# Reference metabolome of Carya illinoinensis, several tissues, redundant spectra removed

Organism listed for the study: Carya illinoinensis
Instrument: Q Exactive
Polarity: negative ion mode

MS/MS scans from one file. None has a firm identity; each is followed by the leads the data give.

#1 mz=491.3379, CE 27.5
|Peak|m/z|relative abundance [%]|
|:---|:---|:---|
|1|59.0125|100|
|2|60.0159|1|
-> Tentative composition C29H47O6-.

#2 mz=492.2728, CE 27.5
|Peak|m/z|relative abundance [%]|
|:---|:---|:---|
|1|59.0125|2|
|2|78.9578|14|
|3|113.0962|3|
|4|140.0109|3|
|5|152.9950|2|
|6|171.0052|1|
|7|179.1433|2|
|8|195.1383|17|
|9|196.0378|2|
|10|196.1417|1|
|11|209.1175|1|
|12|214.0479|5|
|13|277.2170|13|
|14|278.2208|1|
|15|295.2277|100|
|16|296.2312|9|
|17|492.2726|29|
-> Tentatively the lipid LPE 18:2;O (C23H44NO8P, [M-H]-).
Annotated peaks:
195.1383 C12H19O2-
214.0479 C5H13NO6P-
277.2170 C18H29O2-
295.2277 C18H31O3-
492.2726 C23H43NO8P- (precursor)

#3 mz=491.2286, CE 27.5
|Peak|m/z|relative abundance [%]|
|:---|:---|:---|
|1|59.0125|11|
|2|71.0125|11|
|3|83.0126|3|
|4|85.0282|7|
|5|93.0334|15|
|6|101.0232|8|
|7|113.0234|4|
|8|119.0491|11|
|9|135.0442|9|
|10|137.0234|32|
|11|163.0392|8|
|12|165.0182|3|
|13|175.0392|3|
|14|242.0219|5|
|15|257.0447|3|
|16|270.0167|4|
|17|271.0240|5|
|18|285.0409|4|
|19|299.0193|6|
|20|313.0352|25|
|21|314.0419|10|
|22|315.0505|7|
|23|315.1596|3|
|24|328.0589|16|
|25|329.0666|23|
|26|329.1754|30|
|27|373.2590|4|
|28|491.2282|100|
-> Precursor loses C6H10O5 to 329.1754.

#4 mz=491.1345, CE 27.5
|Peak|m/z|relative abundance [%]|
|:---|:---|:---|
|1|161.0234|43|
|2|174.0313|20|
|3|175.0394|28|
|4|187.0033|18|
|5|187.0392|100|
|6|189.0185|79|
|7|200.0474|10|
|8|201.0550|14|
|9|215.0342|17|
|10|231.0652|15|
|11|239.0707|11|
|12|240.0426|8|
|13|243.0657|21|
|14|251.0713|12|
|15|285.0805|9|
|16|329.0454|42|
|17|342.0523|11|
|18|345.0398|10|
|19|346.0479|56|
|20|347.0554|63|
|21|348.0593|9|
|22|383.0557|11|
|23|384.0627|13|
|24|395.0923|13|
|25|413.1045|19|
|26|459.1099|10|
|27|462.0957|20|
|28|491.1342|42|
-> C27H23O9-; most likely C27H24O9 as [M-H]-. No structure assigned.

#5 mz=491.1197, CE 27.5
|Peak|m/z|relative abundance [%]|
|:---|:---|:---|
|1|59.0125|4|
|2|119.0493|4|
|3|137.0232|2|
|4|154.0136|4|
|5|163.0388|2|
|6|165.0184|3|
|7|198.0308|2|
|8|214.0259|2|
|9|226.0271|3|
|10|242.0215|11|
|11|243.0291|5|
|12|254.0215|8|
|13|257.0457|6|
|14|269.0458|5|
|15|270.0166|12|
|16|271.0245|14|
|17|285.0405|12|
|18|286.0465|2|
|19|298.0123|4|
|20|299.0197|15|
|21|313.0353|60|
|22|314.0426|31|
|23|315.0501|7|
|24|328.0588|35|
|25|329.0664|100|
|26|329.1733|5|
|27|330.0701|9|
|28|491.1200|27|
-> [M-H]- of C23H24O12; a weak lead is Betuletrin, COc1cc2oc(-c3ccc(O)cc3)c(OC3OC(CO)C(O)C(O)C3O)c(=O)c2c(O)c1OC or something close to it. Likely class: Flavonoids.
Annotated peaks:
257.0457 C14H9O5-
269.0458 C15H9O5-
285.0405 C15H9O6-
313.0353 C16H9O7-
314.0426 C16H10O7-•
328.0588 C17H12O7-•
329.0664 C17H13O7-
491.1200 C23H23O12- (precursor)

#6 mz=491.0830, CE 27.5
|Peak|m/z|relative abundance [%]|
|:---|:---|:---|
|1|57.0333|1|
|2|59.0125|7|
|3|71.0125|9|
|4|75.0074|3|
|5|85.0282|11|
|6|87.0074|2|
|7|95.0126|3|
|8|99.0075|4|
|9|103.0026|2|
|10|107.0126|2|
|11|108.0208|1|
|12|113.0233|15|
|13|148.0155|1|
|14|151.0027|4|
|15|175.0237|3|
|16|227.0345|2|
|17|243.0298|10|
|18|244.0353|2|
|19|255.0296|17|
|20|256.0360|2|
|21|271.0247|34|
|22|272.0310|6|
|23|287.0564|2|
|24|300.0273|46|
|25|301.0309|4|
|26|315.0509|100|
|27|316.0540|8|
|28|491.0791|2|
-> Precursor loses C6H8O6 to 315.0509. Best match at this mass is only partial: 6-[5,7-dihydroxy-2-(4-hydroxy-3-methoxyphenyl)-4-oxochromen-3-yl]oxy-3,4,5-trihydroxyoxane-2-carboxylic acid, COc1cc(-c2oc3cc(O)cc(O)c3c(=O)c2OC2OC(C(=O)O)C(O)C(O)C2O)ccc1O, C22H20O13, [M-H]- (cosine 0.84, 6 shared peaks).

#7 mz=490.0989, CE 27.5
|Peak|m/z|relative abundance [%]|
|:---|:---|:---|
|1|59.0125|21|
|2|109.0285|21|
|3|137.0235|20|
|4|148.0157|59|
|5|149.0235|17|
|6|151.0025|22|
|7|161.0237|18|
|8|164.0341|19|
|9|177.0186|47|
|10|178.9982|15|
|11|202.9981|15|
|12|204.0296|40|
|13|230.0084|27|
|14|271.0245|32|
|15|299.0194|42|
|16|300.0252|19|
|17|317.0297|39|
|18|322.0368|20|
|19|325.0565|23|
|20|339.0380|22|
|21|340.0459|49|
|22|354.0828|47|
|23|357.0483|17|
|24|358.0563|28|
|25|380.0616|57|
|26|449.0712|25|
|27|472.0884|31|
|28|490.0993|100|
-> C22H20NO12-; most likely C22H21NO12 as [M-H]-. No structure assigned.
Annotated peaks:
161.0237 C9H5O3-
177.0186 C9H5O4-
204.0296 C10H6NO4-
317.0297 C15H9O8-
325.0565 C14H13O9-
339.0380 C17H9NO7-•
340.0459 C17H10NO7-
354.0828 C15H16NO9-
358.0563 C17H12NO8-
380.0616 C16H14NO10-
472.0884 C22H18NO11- (loss of H2O)
490.0993 C22H20NO12- (precursor)

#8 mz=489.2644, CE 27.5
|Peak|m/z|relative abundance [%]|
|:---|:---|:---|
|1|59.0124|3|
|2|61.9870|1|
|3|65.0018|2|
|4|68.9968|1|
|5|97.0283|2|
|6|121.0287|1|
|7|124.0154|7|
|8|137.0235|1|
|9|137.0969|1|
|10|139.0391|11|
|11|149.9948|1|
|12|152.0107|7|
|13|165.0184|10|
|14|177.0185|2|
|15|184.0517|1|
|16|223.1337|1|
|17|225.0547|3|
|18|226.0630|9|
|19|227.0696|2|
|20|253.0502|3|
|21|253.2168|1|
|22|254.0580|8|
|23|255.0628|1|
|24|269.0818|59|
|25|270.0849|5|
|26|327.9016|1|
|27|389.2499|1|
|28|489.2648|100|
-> Tentative composition C31H37O5-.
Annotated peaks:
152.0107 C7H4O4-•
226.0630 C14H10O3-•
253.0502 C15H9O4-
254.0580 C15H10O4-•
269.0818 C16H13O4-
489.2648 C31H37O5- (precursor)

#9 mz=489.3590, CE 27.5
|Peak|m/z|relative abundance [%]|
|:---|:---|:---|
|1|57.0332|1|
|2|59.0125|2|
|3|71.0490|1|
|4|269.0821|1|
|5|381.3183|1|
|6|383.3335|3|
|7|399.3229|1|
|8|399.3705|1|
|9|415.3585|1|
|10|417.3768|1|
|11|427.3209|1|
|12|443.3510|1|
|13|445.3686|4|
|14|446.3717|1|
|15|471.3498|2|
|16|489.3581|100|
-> Tentative composition C30H49O5-.

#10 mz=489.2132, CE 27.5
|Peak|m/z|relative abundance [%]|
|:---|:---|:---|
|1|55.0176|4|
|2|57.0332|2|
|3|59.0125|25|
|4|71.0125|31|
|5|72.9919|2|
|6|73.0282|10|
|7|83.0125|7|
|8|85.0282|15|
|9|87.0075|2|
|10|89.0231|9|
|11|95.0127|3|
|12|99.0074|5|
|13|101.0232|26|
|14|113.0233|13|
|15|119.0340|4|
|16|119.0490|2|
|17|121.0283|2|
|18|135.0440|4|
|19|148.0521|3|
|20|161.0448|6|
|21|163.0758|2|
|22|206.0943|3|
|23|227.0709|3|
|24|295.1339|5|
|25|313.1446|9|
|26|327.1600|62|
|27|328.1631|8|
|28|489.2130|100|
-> Precursor loses C6H10O5 to 327.1600.

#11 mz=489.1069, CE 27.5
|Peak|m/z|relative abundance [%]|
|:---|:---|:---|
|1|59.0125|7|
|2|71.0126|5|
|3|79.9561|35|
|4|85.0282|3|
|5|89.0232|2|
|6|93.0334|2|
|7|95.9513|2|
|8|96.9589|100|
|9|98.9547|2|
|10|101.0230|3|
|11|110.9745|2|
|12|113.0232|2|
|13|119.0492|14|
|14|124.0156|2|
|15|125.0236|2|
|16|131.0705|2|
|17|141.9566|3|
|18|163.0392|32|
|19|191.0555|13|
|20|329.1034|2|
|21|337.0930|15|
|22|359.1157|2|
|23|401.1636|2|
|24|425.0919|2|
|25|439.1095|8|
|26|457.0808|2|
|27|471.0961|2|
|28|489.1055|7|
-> Tentative composition C20H25O12S-.

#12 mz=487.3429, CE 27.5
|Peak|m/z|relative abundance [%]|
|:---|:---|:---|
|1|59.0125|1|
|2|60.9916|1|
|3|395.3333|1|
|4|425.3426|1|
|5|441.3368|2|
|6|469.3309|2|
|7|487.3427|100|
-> The ion is C30H47O5-.

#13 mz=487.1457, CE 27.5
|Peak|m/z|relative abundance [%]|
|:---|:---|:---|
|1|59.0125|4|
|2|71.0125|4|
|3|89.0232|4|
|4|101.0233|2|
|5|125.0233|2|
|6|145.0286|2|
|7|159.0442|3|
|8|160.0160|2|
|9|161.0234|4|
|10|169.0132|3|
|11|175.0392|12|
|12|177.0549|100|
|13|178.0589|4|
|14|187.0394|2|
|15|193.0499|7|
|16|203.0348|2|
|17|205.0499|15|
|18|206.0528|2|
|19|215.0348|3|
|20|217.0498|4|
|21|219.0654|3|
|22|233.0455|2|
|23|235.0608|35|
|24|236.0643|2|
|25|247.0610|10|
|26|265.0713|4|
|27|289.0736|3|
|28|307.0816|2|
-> C21H27O13-; most likely C21H28O13 as [M-H]-. No structure assigned.

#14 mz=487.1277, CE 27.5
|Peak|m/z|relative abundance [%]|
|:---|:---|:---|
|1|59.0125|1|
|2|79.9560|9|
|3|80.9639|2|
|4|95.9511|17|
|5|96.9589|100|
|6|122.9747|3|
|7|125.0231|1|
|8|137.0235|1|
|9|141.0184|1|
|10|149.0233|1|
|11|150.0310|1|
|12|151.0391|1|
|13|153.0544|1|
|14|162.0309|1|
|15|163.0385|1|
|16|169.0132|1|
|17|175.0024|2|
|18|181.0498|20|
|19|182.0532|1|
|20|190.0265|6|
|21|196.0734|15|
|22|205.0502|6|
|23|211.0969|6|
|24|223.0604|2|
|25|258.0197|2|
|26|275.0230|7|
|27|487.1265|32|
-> Tentative composition C21H27O11S-.

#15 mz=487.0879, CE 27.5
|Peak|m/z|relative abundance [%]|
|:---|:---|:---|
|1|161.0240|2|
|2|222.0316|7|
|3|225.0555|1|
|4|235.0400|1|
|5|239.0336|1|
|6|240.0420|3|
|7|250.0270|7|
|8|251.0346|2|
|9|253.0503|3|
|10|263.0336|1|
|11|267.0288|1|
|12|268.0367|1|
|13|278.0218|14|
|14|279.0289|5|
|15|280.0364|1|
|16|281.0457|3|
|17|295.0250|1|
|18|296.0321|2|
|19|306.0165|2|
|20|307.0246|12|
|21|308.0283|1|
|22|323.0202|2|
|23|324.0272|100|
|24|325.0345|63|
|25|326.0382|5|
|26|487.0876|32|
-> C23H19O12-; most likely C23H20O12 as [M-H]-. No structure assigned.
Possible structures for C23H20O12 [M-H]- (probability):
O=c1oc2c3cccc(O)c3c(OC3OC(CO)C(O)C(O)C3O)cc2c2c(O)c(O)c(O)cc12 0.09
O=c1cccc2c(O)c3oc(O)c4cc(O)c(O)cc4c3c(OC3OC(CO)C(O)C(O)C3O)c12 0.08
not listed 0.83
